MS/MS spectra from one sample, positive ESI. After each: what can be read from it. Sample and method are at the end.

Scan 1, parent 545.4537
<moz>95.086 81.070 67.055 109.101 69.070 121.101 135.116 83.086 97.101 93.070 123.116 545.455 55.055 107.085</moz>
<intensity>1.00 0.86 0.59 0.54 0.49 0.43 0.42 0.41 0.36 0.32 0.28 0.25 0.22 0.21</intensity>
<assignment>"C7H11+" "C6H9+" "C5H7+" "C8H13+" "C5H9+" "C9H13+" "C10H15+" "C6H11+" "C7H13+" "C7H9+" "C9H15+" "precursor" "C4H7+" "C8H11+"</assignment>
-> Ion formula probably C35H61O4+. Estimated probability 0.70. RT = 25.3 min

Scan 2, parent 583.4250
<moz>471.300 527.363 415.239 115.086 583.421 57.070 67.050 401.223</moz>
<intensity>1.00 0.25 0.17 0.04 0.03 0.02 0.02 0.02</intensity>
<assignment>"C29H44O3P+ (C8H16 lost)" "C33H52O3P+ (C4H8 lost)" "C25H36O3P+ (C12H24 lost)" "" "precursor" "" "" ""</assignment>
-> Likely formula C37H59O3P ([M+H]+, ion C37H60O3P+). Class: Benzene and substituted derivatives. Estimated probability 0.83. RT = 25.3 min.
Candidates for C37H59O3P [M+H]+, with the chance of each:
CCCCC(CC)COP1Oc2c(cc(C(C)(C)C)cc2C(C)(C)C)Cc2cc(C(C)(C)C)cc(C(C)(C)C)c2O1 0.19
CCCCCCCCOP1Oc2c(cc(C(C)(C)C)cc2C(C)(C)C)Cc2cc(C(C)(C)C)cc(C(C)(C)C)c2O1 0.11
CCCCCCCCOc1c(C(C)(C)C)cc(C(C)(C)C)c2c1Cc1cc(C(C)(C)C)cc(C(C)(C)C)c1OPO2 0.03
not listed 0.67

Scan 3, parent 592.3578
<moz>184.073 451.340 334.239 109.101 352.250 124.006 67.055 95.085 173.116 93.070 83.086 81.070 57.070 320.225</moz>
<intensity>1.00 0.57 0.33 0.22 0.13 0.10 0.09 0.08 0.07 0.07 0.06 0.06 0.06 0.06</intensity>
<assignment>"C5H15NO4P+" "C27H47O5+ (C2H8NO4P lost)" "" "C8H13+" "" "" "C5H7+" "C7H11+" "C9H17O3+" "C7H9+" "C6H11+" "C6H9+" "C4H9+" ""</assignment>
-> Ion formula probably C29H55NO9P+. Estimated probability 0.88. RT = 25.3 min

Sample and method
Organism: Olleya marilimosa
Acquired on: Q Exactive Plus
Preparation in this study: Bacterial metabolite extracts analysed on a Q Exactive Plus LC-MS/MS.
Material: bacterial metabolite extract
Setting: Wadden Sea isolate
Data set: microbeMASST submission MPI Bremen
Repository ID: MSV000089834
